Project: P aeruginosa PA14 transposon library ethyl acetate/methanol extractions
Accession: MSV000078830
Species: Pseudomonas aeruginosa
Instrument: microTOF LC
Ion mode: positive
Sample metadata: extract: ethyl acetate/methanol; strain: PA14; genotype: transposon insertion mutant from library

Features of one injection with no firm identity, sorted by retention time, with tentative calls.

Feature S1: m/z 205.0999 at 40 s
91.059 : 8
103.057 : 9
115.056 : 33 = C9H7+
117.070 : 23 = C9H9+
118.066 : 43 = C8H8N+
119.062 : 17 = C7H7N2+
130.061 : 10
132.081 : 22 = C9H10N+
142.073 : 11
143.072 : 19
144.080 : 47 = C10H10N+
146.060 : 100 = C9H8NO+
147.064 : 14
159.090 : 24 = C10H11N2+
160.102 : 9
170.058 : 33
171.058 : 11
188.076 : 17
What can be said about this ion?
Tentatively Tryptophan, NC(Cc1c[nH]c2ccccc12)C(=O)O (C11H12N2O2, [M+H]+). A better scan would help confirm this.
Chance of each structure for C11H12N2O2 [M+H]+: Tryptophan, NC(Cc1c[nH]c2ccccc12)C(=O)O: 0.67 | not listed: 0.33

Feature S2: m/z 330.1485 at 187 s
131.059 : 8 = C8H7N2+
159.055 : 45 = C9H7N2O+
160.061 : 6
161.073 : 24
170.076 : 7
177.066 : 20 = C9H9N2O2+
183.110 : 5
185.070 : 17 = C11H9N2O+
187.046 : 4
192.101 : 4 = C11H14NO2+
203.082 : 100 = C11H11N2O2+
205.062 : 18 = C10H9N2O3+
215.081 : 8 = C12H11N2O2+
226.111 : 5
269.123 : 5
284.135 : 14
285.142 : 6
328.097 : 5
Identity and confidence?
Ion C17H20N3O4+, likely [M+H]+ of C17H19N3O4; structure open.

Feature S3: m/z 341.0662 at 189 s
100.023 : 7 = C4H6NS+
128.050 : 17 = C9H6N+
136.041 : 21
146.026 : 49
152.997 : 17 = C2H5N2O4S+
172.043 : 98 = C7H10NO2S+
196.040 : 24
206.030 : 100 = C7H12NO2S2+
207.040 : 8 = C9H7N2O4+
208.025 : 7 = C10H10NS2+
211.092 : 10 = C10H15N2OS+
212.117 : 17
223.084 : 6
236.052 : 6
250.083 : 6
282.082 : 6 = C13H16NO4S+
292.681 : 7
325.205 : 7
What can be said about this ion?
Tentative composition C14H17N2O4S2+. This spectrum alone may not be enough to confirm it.

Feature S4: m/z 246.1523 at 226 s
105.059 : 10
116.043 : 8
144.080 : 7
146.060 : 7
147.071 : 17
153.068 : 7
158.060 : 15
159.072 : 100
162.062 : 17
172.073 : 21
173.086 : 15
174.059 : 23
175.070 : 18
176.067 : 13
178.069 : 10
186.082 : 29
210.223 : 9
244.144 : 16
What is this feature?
Tentative composition C15H20NO2+. A better scan would help confirm this. Some main peaks are unassigned, so the spectrum may be mixed.

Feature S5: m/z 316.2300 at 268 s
130.062 : 8
143.094 : 5
155.832 : 5
159.067 : 37
160.074 : 13
172.074 : 9 = C11H10NO+
173.076 : 7
175.064 : 5
184.072 : 5
185.095 : 5 = C13H13O+
255.083 : 5
296.217 : 7
298.216 : 100 = C20H28NO+
299.223 : 33
301.096 : 22
302.109 : 5
314.211 : 12
316.228 : 16 = C20H30NO2+ (precursor)
Best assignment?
Ion C20H30NO2+, likely [M+H]+ of C20H29NO2; structure open.

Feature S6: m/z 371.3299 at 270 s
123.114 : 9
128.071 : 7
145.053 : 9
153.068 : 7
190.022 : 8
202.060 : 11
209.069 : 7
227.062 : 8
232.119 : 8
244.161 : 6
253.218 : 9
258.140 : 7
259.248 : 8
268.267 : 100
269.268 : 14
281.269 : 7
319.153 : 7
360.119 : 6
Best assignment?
Tentative composition C21H43N2O3+. A better scan would help confirm this. Some main peaks are unassigned, so the spectrum may be mixed.

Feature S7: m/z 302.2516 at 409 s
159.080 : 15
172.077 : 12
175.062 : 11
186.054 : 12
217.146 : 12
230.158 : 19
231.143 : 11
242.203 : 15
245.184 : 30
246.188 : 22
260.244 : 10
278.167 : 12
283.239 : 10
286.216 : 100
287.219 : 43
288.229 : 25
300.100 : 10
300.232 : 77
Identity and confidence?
Tentative composition C20H32NO+. A better scan would help confirm this.

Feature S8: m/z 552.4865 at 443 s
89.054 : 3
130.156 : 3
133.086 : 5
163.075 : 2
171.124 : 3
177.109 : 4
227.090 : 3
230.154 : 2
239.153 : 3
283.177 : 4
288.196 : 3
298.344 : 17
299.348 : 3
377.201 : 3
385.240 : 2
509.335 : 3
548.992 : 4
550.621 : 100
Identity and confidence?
Ion C30H66NO7+, likely [M+NH4]+ of C30H62O7; structure open. Some main peaks are unassigned, so the spectrum may be mixed.
